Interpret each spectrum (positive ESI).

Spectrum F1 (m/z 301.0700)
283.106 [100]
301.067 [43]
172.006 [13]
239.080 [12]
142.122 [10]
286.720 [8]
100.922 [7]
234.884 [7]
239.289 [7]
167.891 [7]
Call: Best ion formula, uncertain: C16H13O6+. A better scan would help confirm this. Much of the strong signal is not assigned to this ion. tR 12.8 min.

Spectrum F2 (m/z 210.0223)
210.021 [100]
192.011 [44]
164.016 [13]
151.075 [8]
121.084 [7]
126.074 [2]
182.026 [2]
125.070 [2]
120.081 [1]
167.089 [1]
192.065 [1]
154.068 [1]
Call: C9H8NO3S+; most likely C9H7NO3S as [M+H]+. No structure assigned. tR 12.8 min.
Peaks:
  210.021 C9H8NO3S+ precursor
  192.011 C9H6NO2S+ (H2O lost)
  182.026 C8H8NO2S+ (CO lost)
  164.016 C8H6NOS+ (CH2O2 lost)

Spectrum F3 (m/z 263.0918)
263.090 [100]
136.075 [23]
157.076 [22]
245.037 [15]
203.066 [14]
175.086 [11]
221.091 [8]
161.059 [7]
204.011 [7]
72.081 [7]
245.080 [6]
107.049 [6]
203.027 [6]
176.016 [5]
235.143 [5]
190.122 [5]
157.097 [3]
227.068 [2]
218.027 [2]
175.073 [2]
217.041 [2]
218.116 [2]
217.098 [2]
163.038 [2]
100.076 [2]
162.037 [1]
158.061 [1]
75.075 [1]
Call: Best ion formula, uncertain: C14H15O5+. tR 12.8 min.

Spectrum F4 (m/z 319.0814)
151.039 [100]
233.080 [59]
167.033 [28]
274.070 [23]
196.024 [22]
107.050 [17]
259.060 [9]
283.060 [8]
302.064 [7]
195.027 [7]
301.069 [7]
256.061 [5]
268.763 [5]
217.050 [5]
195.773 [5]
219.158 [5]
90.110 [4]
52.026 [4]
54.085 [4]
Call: Likely Octoketide 4b, Cc1cc(O)cc2c1C(=O)CC(O)(Cc1cc(=O)cc(O)o1)O2 (C16H14O7, [M+H]+). tR 12.8 min.
Peaks:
  301.069 C16H13O6+ (H2O lost)
  283.060 C16H11O5+ (2 H2O lost)
  259.060 C14H11O5+ (C2H4O2 lost)
  233.080 C13H13O4+ (C3H2O3 lost)
  217.050 C12H9O4+ (C4H6O3 lost)
  167.033 C8H7O4+ (C8H8O3 lost)
  151.039 C8H7O3+ (C8H8O4 lost)
  107.050 C7H7O+
Structure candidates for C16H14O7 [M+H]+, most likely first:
  78% Octoketide 4b, Cc1cc(O)cc2c1C(=O)CC(O)(Cc1cc(=O)cc(O)o1)O2
  5% Lecanoric Acid, Cc1cc(OC(=O)c2c(C)cc(O)cc2O)cc(O)c1C(=O)O
  17% none of these

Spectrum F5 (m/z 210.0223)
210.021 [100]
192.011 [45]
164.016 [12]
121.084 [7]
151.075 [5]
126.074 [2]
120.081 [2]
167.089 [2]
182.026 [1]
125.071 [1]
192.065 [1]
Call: C9H8NO3S+; most likely C9H7NO3S as [M+H]+. No structure assigned. tR 12.8 min.
Peaks:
  210.021 C9H8NO3S+ precursor
  192.011 C9H6NO2S+ (H2O lost)
  164.016 C8H6NOS+ (CH2O2 lost)

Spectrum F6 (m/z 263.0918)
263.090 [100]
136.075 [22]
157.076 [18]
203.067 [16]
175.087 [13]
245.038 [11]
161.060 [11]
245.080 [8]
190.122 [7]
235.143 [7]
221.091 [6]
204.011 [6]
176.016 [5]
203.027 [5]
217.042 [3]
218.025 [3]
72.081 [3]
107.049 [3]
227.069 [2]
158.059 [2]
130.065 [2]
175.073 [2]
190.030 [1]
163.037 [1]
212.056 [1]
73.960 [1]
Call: Best ion formula, uncertain: C14H15O5+. tR 12.8 min.

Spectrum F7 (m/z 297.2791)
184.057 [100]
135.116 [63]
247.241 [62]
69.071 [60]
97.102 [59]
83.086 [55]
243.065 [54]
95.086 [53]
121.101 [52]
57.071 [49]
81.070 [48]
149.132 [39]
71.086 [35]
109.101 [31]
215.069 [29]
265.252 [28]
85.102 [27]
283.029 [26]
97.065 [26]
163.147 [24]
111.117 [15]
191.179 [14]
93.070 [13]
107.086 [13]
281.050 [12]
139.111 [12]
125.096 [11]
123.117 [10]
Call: Composition C19H37O2+; not identified further. Class: Fatty Acyls. tR 12.8 min.
Peaks:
  265.252 C18H33O+ (CH4O lost)
  247.241 C18H31+ (CH6O2 lost)
  163.147 C12H19+ (C7H18O2 lost)
  149.132 C11H17+ (C8H20O2 lost)
  139.111 C9H15O+ (C10H22O lost)
  135.116 C10H15+ (C9H22O2 lost)
  125.096 C8H13O+ (C11H24O lost)
  123.117 C9H15+ (C10H22O2 lost)
  121.101 C9H13+ (C10H24O2 lost)
  111.117 C8H15+ (C11H22O2 lost)
  109.101 C8H13+ (C11H24O2 lost)
  107.086 C8H11+ (C11H26O2 lost)
  97.102 C7H13+
  97.065 C6H9O+
  95.086 C7H11+
  93.070 C7H9+
  85.102 C6H13+
  83.086 C6H11+
  81.070 C6H9+
  71.086 C5H11+
  69.071 C5H9+
  57.071 C4H9+

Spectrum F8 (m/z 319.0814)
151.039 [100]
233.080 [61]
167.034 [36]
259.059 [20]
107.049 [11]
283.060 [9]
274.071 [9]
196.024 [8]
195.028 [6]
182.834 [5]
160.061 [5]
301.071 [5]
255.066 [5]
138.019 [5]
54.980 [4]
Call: Likely Octoketide 4b, Cc1cc(O)cc2c1C(=O)CC(O)(Cc1cc(=O)cc(O)o1)O2 (C16H14O7, [M+H]+). tR 12.8 min.
Peaks:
  301.071 C16H13O6+ (H2O lost)
  283.060 C16H11O5+ (2 H2O lost)
  259.059 C14H11O5+ (C2H4O2 lost)
  255.066 C15H11O4+ (CH2O2 + H2O lost)
  233.080 C13H13O4+ (C3H2O3 lost)
  195.028 C9H7O5+ (C7H8O2 lost)
  167.034 C8H7O4+ (C8H8O3 lost)
  151.039 C8H7O3+ (C8H8O4 lost)
  107.049 C7H7O+
Structure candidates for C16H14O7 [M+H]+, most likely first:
  79% Octoketide 4b, Cc1cc(O)cc2c1C(=O)CC(O)(Cc1cc(=O)cc(O)o1)O2
  5% Lecanoric Acid, Cc1cc(OC(=O)c2c(C)cc(O)cc2O)cc(O)c1C(=O)O
  16% none of these

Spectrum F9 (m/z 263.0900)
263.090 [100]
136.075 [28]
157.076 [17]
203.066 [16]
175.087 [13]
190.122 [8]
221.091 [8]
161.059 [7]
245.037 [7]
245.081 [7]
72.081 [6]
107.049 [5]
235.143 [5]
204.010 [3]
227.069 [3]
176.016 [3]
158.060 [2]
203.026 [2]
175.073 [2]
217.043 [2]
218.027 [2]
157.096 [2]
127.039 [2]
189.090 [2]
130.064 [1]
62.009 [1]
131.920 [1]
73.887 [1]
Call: Best ion formula, uncertain: C14H15O5+. This spectrum alone may not be enough to confirm it. tR 12.9 min.

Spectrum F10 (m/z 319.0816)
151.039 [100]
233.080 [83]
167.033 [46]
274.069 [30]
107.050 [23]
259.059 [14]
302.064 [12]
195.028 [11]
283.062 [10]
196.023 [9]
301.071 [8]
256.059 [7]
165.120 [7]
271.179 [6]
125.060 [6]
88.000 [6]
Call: Likely Octoketide 4b, Cc1cc(O)cc2c1C(=O)CC(O)(Cc1cc(=O)cc(O)o1)O2 (C16H14O7, [M+H]+). tR 12.9 min.
Peaks:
  301.071 C16H13O6+ (H2O lost)
  259.059 C14H11O5+ (C2H4O2 lost)
  233.080 C13H13O4+ (C3H2O3 lost)
  195.028 C9H7O5+ (C7H8O2 lost)
  167.033 C8H7O4+ (C8H8O3 lost)
  151.039 C8H7O3+ (C8H8O4 lost)
  125.060 C7H9O2+ (C9H6O5 lost)
  107.050 C7H7O+
Structure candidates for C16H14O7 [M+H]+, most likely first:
  78% Octoketide 4b, Cc1cc(O)cc2c1C(=O)CC(O)(Cc1cc(=O)cc(O)o1)O2
  5% Lecanoric Acid, Cc1cc(OC(=O)c2c(C)cc(O)cc2O)cc(O)c1C(=O)O
  17% none of these

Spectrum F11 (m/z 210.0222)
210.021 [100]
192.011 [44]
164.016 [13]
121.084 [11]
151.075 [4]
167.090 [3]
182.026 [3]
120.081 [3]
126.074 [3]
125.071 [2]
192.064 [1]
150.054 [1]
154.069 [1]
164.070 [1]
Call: C9H8NO3S+; most likely C9H7NO3S as [M+H]+. No structure assigned. tR 12.9 min.
Peaks:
  210.021 C9H8NO3S+ precursor
  192.011 C9H6NO2S+ (H2O lost)
  182.026 C8H8NO2S+ (CO lost)
  164.016 C8H6NOS+ (CH2O2 lost)

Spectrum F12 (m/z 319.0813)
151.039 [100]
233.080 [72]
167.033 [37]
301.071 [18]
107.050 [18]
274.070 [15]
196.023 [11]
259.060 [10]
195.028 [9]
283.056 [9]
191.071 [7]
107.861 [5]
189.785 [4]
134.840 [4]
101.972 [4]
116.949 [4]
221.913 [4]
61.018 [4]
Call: Likely Octoketide 4b, Cc1cc(O)cc2c1C(=O)CC(O)(Cc1cc(=O)cc(O)o1)O2 (C16H14O7, [M+H]+). tR 12.9 min.
Peaks:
  301.071 C16H13O6+ (H2O lost)
  259.060 C14H11O5+ (C2H4O2 lost)
  233.080 C13H13O4+ (C3H2O3 lost)
  195.028 C9H7O5+ (C7H8O2 lost)
  191.071 C11H11O3+ (C5H4O4 lost)
  167.033 C8H7O4+ (C8H8O3 lost)
  151.039 C8H7O3+ (C8H8O4 lost)
  107.050 C7H7O+
Structure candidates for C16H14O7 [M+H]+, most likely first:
  78% Octoketide 4b, Cc1cc(O)cc2c1C(=O)CC(O)(Cc1cc(=O)cc(O)o1)O2
  5% Lecanoric Acid, Cc1cc(OC(=O)c2c(C)cc(O)cc2O)cc(O)c1C(=O)O
  17% none of these

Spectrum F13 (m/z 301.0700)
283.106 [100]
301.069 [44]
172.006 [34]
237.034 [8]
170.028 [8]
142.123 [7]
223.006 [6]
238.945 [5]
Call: Best ion formula, uncertain: C16H13O6+. A better scan would help confirm this. Much of the strong signal is not assigned to this ion. tR 12.9 min.

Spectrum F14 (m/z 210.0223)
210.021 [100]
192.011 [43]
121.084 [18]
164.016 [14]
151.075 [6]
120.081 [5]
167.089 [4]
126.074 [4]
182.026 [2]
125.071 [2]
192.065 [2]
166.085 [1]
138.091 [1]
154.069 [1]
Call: C9H8NO3S+; most likely C9H7NO3S as [M+H]+. No structure assigned. tR 12.9 min.
Peaks:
  210.021 C9H8NO3S+ precursor
  192.011 C9H6NO2S+ (H2O lost)
  182.026 C8H8NO2S+ (CO lost)
  164.016 C8H6NOS+ (CH2O2 lost)

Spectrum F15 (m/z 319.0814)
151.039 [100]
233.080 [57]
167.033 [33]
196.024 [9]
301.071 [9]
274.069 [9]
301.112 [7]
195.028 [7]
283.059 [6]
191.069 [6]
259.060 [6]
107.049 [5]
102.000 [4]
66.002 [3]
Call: Likely Octoketide 4b, Cc1cc(O)cc2c1C(=O)CC(O)(Cc1cc(=O)cc(O)o1)O2 (C16H14O7, [M+H]+). tR 12.9 min.
Peaks:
  301.071 C16H13O6+ (H2O lost)
  283.059 C16H11O5+ (2 H2O lost)
  259.060 C14H11O5+ (C2H4O2 lost)
  233.080 C13H13O4+ (C3H2O3 lost)
  195.028 C9H7O5+ (C7H8O2 lost)
  191.069 C11H11O3+ (C5H4O4 lost)
  167.033 C8H7O4+ (C8H8O3 lost)
  151.039 C8H7O3+ (C8H8O4 lost)
  107.049 C7H7O+
Structure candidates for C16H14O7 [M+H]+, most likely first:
  79% Octoketide 4b, Cc1cc(O)cc2c1C(=O)CC(O)(Cc1cc(=O)cc(O)o1)O2
  5% Lecanoric Acid, Cc1cc(OC(=O)c2c(C)cc(O)cc2O)cc(O)c1C(=O)O
  16% none of these

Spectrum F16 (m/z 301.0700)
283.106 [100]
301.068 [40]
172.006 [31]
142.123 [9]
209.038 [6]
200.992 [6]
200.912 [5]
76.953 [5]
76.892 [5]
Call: Composition C16H13O6+; not identified further. A better scan would help confirm this. Much of the strong signal is not assigned to this ion. tR 12.9 min.

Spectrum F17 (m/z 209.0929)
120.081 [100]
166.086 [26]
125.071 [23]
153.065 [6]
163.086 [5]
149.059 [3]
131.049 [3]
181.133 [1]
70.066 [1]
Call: Tentatively N-carbamoylphenylalanine, NC(=O)NC(Cc1ccccc1)C(=O)O (C10H12N2O3, [M+H]+). Class: Carboxylic acids and derivatives. tR 12.9 min.
Peaks:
  166.086 C9H12NO2+ (HNCO lost)
  163.086 C9H11N2O+ (CH2O2 lost)
  153.065 C7H9N2O2+ (C3H4O lost)
  125.071 C6H9N2O+ (C4H4O2 lost)
  120.081 C8H10N+ (C2H3NO3 lost)
Structure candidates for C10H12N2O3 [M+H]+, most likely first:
  69% N-carbamoylphenylalanine, NC(=O)NC(Cc1ccccc1)C(=O)O
  31% none of these

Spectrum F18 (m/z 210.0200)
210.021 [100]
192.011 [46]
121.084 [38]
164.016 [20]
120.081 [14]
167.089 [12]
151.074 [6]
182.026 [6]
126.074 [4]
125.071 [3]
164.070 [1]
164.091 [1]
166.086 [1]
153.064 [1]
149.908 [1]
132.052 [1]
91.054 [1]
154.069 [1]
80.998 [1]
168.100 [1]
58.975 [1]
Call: C9H8NO3S+; most likely C9H7NO3S as [M+H]+. No structure assigned. tR 12.9 min.
Peaks:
  210.021 C9H8NO3S+ precursor
  192.011 C9H6NO2S+ (H2O lost)
  182.026 C8H8NO2S+ (CO lost)
  164.016 C8H6NOS+ (CH2O2 lost)

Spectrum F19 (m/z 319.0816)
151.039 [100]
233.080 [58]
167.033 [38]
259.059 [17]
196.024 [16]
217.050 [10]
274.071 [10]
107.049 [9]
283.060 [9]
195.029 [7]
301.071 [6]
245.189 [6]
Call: Likely Octoketide 4b, Cc1cc(O)cc2c1C(=O)CC(O)(Cc1cc(=O)cc(O)o1)O2 (C16H14O7, [M+H]+). tR 12.9 min.
Peaks:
  301.071 C16H13O6+ (H2O lost)
  283.060 C16H11O5+ (2 H2O lost)
  259.059 C14H11O5+ (C2H4O2 lost)
  233.080 C13H13O4+ (C3H2O3 lost)
  217.050 C12H9O4+ (C4H6O3 lost)
  195.029 C9H7O5+ (C7H8O2 lost)
  167.033 C8H7O4+ (C8H8O3 lost)
  151.039 C8H7O3+ (C8H8O4 lost)
  107.049 C7H7O+
Structure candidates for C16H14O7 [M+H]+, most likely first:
  79% Octoketide 4b, Cc1cc(O)cc2c1C(=O)CC(O)(Cc1cc(=O)cc(O)o1)O2
  5% Lecanoric Acid, Cc1cc(OC(=O)c2c(C)cc(O)cc2O)cc(O)c1C(=O)O
  16% none of these

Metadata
Sample origin: Streptomyces coelicolor
Acquired on: Diones UltiMate 3000
Preparation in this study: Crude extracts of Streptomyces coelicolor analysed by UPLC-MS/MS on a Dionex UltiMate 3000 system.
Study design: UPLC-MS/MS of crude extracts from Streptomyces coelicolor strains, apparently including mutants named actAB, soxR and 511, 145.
Project: Streptomyces data August 2019
